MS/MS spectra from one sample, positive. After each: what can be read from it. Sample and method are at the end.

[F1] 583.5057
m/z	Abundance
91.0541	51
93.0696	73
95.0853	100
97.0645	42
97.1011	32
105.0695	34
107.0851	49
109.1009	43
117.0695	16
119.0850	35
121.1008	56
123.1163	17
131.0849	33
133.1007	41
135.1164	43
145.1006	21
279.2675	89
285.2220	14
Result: Ion formula probably C39H67O3+. Estimated probability 0.51. RT 3141 s.
Fragment ions: 91.0541 C7H7+; 93.0696 C7H9+; 95.0853 C7H11+; 97.0645 C6H9O+; 97.1011 C7H13+; 105.0695 C8H9+; 107.0851 C8H11+; 109.1009 C8H13+; 117.0695 C9H9+; 119.0850 C9H11+; 121.1008 C9H13+; 123.1163 C9H15+; 131.0849 C10H11+; 133.1007 C10H13+; 135.1164 C10H15+; 145.1006 C11H13+; 279.2675 C19H35O+

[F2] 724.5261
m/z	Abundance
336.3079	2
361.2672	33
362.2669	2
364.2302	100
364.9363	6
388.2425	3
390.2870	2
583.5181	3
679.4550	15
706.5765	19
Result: The ion is C41H75NO7P+. A better scan would help confirm this. Estimated probability 0.98. RT 3117 s.

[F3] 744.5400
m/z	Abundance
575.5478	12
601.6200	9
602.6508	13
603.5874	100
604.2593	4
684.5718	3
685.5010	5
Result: Ion formula probably C41H77NO8P+. What was isolated is the M+2 isotope of that ion. RT 3074 s.

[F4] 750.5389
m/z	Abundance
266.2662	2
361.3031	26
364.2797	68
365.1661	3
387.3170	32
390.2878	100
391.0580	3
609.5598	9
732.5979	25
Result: Ion formula probably C43H77NO7P+. A better scan would help confirm this. Estimated probability 0.74. RT 3196 s.
Fragment ions: 609.5598 C42H73O2+

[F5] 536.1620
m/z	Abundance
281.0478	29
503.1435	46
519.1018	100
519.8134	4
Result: Reads as siloxane background ion. A better scan would help confirm this. Estimated probability 0.93. RT 3119 s.

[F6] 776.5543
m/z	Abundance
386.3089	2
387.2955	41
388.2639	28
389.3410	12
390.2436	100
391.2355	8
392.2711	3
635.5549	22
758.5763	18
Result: The ion is C45H79NO7P+. Likely class: Glycerophospholipids. A better scan would help confirm this. Estimated probability 0.97. RT 3185 s.
Fragment ions: 388.2639 C27H34NO+; 389.3410 C26H45O2+; 390.2436 C26H32NO2+

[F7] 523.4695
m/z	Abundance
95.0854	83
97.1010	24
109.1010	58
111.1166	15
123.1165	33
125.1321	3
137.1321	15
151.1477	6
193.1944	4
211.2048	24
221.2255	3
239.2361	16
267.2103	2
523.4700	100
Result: Ion formula probably C33H63O4+. RT 3337 s.
Fragment ions: 95.0854 C7H11+; 97.1010 C7H13+; 109.1010 C8H13+; 111.1166 C8H15+; 123.1165 C9H15+; 137.1321 C10H17+; 151.1477 C11H19+; 193.1944 C14H25+; 211.2048 C14H27O+; 239.2361 C16H31O+; 523.4700 C33H63O4+ (precursor)

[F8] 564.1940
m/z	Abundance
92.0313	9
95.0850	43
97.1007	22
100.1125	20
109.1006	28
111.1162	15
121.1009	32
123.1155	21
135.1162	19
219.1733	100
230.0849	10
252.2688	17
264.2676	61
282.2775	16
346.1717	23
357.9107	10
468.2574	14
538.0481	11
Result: By mass alone: 135.1162 C10H15+, 121.1009 C9H13+, 111.1162 C8H15+, 109.1006 C8H13+, 100.1125 C6H14N+, 97.1007 C7H13+, 95.0850 C7H11+. Candidate ion formulas, none certain: C25H36NNaO10P+ 0.18. RT 3123 s.

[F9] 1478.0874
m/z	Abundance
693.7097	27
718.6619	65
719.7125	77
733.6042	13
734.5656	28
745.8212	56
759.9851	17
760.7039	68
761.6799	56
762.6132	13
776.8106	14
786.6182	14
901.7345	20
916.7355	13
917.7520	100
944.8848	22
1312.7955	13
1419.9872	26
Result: Ion formula probably C82H156N2NaO14P2+. Another ion of the same compound would help confirm this. Some main peaks are unassigned, so the spectrum may be mixed. RT 3346 s.

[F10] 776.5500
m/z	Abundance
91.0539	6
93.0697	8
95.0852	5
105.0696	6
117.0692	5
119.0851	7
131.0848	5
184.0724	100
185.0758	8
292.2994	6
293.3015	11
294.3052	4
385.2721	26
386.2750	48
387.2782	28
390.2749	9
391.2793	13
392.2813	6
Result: By mass alone: 119.0851 C9H11+, 105.0696 C8H9+, 93.0697 C7H9+, 91.0539 C7H7+. RT 3111 s.

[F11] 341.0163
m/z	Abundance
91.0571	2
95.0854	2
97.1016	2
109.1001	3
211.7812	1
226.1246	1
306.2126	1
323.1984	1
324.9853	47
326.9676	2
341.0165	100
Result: Candidate ion formulas, none certain: C14H14ClN2O2S2+ 0.77. If right, neutral C14H13ClN2O2S2, [M+H]+. If C14H14ClN2O2S2+: fragments: 324.9853 C13H10ClN2O2S2+, 95.0854 C7H11+. RT 3132 s.

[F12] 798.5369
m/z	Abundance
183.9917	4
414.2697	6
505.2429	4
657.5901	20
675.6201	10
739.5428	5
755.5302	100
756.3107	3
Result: Ion C45H78NNaO7P+, likely [M+Na]+ of C45H78NO7P; structure open. Likely class: Glycerophospholipids. A better scan would help confirm this. Estimated probability 0.82. RT 3335 s.
Fragment ions: 755.5302 C44H77NaO6P+ (HNCO lost)

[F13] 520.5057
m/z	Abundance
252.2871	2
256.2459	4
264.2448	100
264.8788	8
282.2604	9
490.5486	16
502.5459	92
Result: The ion is C34H66NO2+. A better scan would help confirm this. Some main peaks are unassigned, so the spectrum may be mixed. RT 3192 s.

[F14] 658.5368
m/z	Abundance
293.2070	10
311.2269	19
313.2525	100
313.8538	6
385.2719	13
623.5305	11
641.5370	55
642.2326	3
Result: Ion formula probably C41H72NO5+. Estimated probability 0.80. RT 3331 s.
Fragment ions: 313.2525 C22H33O+; 385.2719 C25H37O3+; 641.5370 C41H71NO4+•

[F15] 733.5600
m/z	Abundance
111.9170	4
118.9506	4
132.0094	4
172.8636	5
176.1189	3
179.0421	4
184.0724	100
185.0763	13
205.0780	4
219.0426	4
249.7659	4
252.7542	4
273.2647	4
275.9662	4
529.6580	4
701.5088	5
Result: A weak lead: SM 38:5;O2, C43H79N2O6P, [M+H-H2O]+. Estimated probability 0.52. RT 3228 s.
Fragment ions: 184.0724 C5H15NO4P+

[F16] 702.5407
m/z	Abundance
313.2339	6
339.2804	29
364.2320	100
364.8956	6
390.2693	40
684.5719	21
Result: The ion is C39H77NO7P+. A better scan would help confirm this. RT 3333 s.

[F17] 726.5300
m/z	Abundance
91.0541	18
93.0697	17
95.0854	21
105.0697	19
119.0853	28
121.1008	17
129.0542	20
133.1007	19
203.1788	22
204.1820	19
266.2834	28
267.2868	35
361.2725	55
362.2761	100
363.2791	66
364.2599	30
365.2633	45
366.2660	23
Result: Ion formula probably C41H75NO7P+. What was isolated is the M+2 isotope of that ion. Estimated probability 0.67. RT 3137 s.

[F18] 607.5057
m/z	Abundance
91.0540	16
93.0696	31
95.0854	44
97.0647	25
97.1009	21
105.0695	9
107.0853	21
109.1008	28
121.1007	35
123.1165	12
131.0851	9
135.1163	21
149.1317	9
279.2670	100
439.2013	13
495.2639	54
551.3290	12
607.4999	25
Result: Ion formula probably C41H67O3+. RT 3089 s.
Fragment ions: 91.0540 C7H7+; 93.0696 C7H9+; 95.0854 C7H11+; 97.0647 C6H9O+; 97.1009 C7H13+; 105.0695 C8H9+; 107.0853 C8H11+; 109.1008 C8H13+; 121.1007 C9H13+; 123.1165 C9H15+; 131.0851 C10H11+; 135.1163 C10H15+; 149.1317 C11H17+; 279.2670 C19H35O+; 607.4999 C41H67O3+ (precursor)

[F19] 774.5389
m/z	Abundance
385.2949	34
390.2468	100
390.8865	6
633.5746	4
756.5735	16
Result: Ion formula probably C45H77NO7P+. RT 3104 s.

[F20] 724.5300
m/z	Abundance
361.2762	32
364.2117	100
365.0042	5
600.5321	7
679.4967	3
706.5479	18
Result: Candidate ion formulas, none certain: C39H75NNaO9+ 0.34. RT 3310 s.

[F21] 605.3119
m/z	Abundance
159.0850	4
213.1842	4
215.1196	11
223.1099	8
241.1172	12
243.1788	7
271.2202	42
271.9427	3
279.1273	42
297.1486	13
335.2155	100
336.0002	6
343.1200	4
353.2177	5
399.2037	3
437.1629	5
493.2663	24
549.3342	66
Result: The ion is C33H51O6P2+. A better scan would help confirm this. RT 3231 s.

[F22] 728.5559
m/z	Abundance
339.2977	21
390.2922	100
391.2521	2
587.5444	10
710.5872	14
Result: A weak lead: PE 36:1, C41H80NO8P, [M+H-H2O]+. A better scan would help confirm this. Estimated probability 0.67. RT 3357 s.

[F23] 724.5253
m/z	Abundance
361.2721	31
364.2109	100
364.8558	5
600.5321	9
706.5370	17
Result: The ion is C41H75NO7P+. A better scan would help confirm this. RT 3241 s.

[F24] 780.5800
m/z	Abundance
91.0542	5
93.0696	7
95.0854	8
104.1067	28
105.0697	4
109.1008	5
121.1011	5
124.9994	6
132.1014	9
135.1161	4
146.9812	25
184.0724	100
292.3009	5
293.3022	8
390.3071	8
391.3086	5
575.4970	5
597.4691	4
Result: By mass alone: 104.1067 C5H14NO+, 95.0854 C7H11+, 93.0696 C7H9+. RT 3339 s.

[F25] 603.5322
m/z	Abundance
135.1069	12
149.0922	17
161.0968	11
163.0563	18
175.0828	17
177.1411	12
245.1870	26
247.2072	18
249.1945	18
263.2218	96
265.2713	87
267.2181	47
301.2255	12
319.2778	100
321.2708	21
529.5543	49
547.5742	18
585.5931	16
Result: The ion is C39H71O4+. A better scan would help confirm this. RT 3289 s.

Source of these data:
Sample origin: Mus musculus
MS platform: LTQ Orbitrap Velos
Sample: time: 1 days; material: lung; method: lipidomics LC-MS/MS positive mode, LTQ Orbitrap Velos
Study: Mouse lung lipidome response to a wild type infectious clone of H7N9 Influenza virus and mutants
